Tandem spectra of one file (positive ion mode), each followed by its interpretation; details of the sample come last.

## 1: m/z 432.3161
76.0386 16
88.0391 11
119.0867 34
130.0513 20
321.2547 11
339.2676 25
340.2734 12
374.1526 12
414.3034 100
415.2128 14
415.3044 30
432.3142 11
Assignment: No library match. No confident formula. Mass differences fit H2O to 414.3034. Small ions: 119.0867 C9H11+, 88.0391 C3H6NO2+, 76.0386 C2H6NO2+. Eluted at 299 s. Energy setting: 20.

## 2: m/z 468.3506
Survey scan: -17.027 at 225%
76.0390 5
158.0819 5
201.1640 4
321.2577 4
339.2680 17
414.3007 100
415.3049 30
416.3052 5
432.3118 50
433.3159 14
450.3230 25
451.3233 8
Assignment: [M+NH4]+ of C26H43NO5; probably Glycoursodeoxycholic acid, CC(CCC(=O)NCC(=O)O)C1CCC2C3C(O)CC4CC(O)CCC4(C)C3CCC12C or a near isomer. Class: Steroids and steroid derivatives. The selected precursor is its M+1 isotope peak. Eluted at 301 s. Energy setting: 20.

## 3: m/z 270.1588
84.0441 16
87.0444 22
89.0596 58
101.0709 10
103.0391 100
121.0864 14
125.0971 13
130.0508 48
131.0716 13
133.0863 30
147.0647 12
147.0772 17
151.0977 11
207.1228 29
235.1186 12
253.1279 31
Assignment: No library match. No confident formula. Small ions: 121.0864 C5H13O3+, 101.0709 C4H9N2O+, 89.0596 C4H9O2+. Possible markers: 89.0596 (polyethylene glycol unit). Eluted at 304 s. Energy setting: 20.

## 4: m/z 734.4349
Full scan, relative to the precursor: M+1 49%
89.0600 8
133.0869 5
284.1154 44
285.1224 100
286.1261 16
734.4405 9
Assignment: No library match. Formula candidates: C36H64NO14+ (100% of fragment height). Small ions: 89.0600 C4H9O2+. Eluted at 324 s. Energy setting: 20.

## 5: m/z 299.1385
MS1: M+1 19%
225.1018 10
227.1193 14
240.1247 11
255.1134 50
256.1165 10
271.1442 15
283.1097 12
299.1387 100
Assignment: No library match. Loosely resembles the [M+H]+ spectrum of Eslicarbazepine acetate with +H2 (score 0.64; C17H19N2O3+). Formula candidates: C17H19N2O3+ (88% of fragment height). Top candidate: [M+H]+ of C17H18N2O3. Under C17H19N2O3+: main product ions: 283.1097 C16H15N2O3+, 271.1442 C16H19N2O2+, 255.1134 C15H15N2O2+, 227.1193 C14H15N2O+, 225.1018 C14H13N2O+. Mass differences fit CO to 271.1442. Eluted at 325 s. Energy setting: 20.

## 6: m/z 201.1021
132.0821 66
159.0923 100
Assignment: The ion is C12H13N2O+. Eluted at 325 s. Energy setting: 20.
Annotated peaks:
- 159.0923: C10H11N2+ loss of C2H2O
- 132.0821: C9H10N+ loss of C3H3NO

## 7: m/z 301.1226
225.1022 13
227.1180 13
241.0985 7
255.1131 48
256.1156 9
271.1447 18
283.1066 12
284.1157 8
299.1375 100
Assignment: Reads as metal adduct ion. Eluted at 328 s. Energy setting: 20.

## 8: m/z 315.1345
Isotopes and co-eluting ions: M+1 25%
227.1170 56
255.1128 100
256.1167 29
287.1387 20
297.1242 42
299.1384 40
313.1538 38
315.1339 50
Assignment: Tentative composition C17H19N2O4+. Eluted at 331 s. Energy setting: 20.
Annotated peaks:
- 315.1339: C17H19N2O4+ precursor
- 297.1242: C17H17N2O3+ loss of H2O
- 287.1387: C16H19N2O3+ loss of CO
- 255.1128: C15H15N2O2+ loss of C2H4O2
- 227.1170: C14H15N2O+ loss of C3H4O3
Structure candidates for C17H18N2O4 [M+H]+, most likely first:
- DMCM, CCc1c(C(=O)OC)ncc2[nH]c3cc(OC)c(OC)cc3c12 (0.46)
- something else (0.54)

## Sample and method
Organism or sample type: Homo sapiens
Acquired on: Bruker Impact II QqTOF
Clinical group: decompensated NAFLD-related cirrhosis
Method: HILIC; SeQuant ZIC-pHILIC Column; Bruker Impact II QqTOF
Material: serum
Sample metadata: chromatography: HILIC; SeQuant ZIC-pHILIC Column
Study: Cirrhosis-related metabolomics study
Accession: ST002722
